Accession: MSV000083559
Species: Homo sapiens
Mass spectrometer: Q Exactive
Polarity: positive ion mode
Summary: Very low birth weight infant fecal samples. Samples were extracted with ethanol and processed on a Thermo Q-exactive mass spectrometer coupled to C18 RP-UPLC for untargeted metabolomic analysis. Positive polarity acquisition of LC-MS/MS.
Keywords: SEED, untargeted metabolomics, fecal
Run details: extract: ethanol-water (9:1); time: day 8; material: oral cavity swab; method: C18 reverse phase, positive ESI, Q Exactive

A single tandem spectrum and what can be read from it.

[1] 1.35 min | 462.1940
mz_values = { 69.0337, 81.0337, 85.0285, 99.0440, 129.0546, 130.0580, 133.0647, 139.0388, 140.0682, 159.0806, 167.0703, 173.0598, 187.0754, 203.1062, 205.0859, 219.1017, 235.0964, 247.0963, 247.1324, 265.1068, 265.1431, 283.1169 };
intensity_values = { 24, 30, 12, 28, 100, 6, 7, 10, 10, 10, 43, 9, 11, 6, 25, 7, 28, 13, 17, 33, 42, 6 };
Tentative composition C20H32NO11+. A better scan would help confirm this.
Assigned peaks: 69.0337 = C4H5O+ | 81.0337 = C5H5O+ | 85.0285 = C4H5O2+ | 99.0440 = C5H7O2+ | 129.0546 = C6H9O3+ | 133.0647 = C9H9O+ | 139.0388 = C7H7O3+ | 159.0806 = C11H11O+ | 167.0703 = C9H11O3+ | 173.0598 = C11H9O2+ | 187.0754 = C12H11O2+ | 203.1062 = C13H15O2+ | 205.0859 = C12H13O3+ | 219.1017 = C13H15O3+ | 235.0964 = C13H15O4+ | 247.0963 = C14H15O4+ | 247.1324 = C15H19O3+ | 265.1068 = C14H17O5+ | 265.1431 = C15H21O4+ | 283.1169 = C14H19O6+
